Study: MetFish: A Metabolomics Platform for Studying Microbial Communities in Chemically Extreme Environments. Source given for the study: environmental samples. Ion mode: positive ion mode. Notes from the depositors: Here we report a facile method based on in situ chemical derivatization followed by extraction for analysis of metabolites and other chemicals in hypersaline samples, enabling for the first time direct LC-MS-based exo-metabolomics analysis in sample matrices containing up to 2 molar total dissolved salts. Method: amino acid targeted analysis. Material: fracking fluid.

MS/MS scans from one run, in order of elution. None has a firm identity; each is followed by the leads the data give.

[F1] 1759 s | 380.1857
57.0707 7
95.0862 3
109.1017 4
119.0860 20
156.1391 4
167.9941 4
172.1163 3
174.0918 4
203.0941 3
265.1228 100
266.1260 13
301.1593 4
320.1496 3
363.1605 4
Formula candidates: C15H30N3O6S+ 0.52. If right, neutral C15H29N3O6S, [M+H]+. Under C15H30N3O6S+: main product ions: 265.1228 C10H21N2O4S+, 119.0860 C9H11+, 57.0707 C4H9+.

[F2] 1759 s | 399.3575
57.0707 8 C4H9+
83.0498 8 C5H7O+
83.0863 4 C6H11+
101.0603 4
109.1016 4 C8H13+
120.0813 14 C8H10N+
131.0497 4
146.0967 5 C10H12N+
157.0889 3
170.0966 11
171.1045 7
172.0761 16
174.0917 36
175.0947 4
186.0917 6
202.0865 9
234.0585 11
252.0689 8
287.0688 11
296.2953 93 C19H38NO+
297.2987 13
311.2950 100 C20H39O2+ loss of C3H8N2O
341.1296 4
343.1311 26
344.1341 3
384.1138 3
Ion C23H47N2O3+, likely [M+H]+ of C23H46N2O3; structure open. Estimated probability 0.77.

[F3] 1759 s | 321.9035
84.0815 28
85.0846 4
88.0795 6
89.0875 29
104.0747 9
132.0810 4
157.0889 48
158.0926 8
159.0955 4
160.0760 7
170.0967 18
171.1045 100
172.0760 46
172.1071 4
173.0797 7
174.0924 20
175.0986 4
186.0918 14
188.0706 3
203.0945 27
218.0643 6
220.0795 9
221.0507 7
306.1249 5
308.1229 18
Small ions: 84.0815 C5H10N+. Possible markers: 84.0815 (lysine or pipecolate immonium).

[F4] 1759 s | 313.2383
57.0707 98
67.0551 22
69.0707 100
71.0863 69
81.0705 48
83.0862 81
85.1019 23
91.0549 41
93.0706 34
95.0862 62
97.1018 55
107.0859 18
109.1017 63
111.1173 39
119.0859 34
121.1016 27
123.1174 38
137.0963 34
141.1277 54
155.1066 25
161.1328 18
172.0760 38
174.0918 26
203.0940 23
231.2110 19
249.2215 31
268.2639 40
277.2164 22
Small ions: 123.1174 C9H15+, 121.1016 C9H13+, 111.1173 C8H15+, 109.1017 C8H13+, 107.0859 C8H11+, 97.1018 C7H13+, 95.0862 C7H11+, 93.0706 C7H9+, 91.0549 C7H7+, 85.1019 C6H13+, 83.0862 C6H11+, 81.0705 C6H9+, 71.0863 C5H11+, 69.0707 C5H9+, 67.0551 C5H7+, 57.0707 C4H9+. Possible markers: 91.0549 (benzyl or tropylium).

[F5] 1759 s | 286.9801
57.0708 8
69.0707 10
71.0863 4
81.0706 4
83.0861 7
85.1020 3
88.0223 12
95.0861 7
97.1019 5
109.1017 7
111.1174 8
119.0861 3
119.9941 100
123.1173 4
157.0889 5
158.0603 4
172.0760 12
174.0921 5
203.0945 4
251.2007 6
Small ions: 83.0861 C6H11+, 69.0707 C5H9+, 57.0708 C4H9+.

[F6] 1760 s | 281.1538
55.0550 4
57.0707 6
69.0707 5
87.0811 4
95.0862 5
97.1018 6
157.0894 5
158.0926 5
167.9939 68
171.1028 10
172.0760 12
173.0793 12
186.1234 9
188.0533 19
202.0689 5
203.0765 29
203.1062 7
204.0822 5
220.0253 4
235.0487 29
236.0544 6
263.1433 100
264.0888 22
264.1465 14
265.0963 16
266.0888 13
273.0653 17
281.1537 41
Tentative composition C19H21O2+. Much of the strong signal is not assigned to this ion.

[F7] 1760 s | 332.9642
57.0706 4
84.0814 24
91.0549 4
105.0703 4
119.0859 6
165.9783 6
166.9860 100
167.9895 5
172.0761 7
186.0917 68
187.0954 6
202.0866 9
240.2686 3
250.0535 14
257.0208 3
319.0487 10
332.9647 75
Possibly a dimer of the ion at 166.9860. Small ions: 119.0859 C9H11+, 84.0814 C5H10N+. Possible markers: 84.0814 (lysine or pipecolate immonium).

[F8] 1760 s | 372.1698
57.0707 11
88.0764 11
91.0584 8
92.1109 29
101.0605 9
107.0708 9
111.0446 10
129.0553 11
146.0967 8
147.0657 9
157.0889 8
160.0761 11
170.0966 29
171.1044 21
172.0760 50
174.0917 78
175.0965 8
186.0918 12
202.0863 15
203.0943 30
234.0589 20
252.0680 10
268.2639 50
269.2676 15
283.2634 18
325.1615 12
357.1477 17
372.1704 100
Small ions: 146.0967 C10H12N+, 129.0553 C6H9O3+, 111.0446 C6H7O2+, 107.0708 C4H11O3+, 101.0605 C5H9O2+, 88.0764 C4H10NO+, 57.0707 C4H9+.
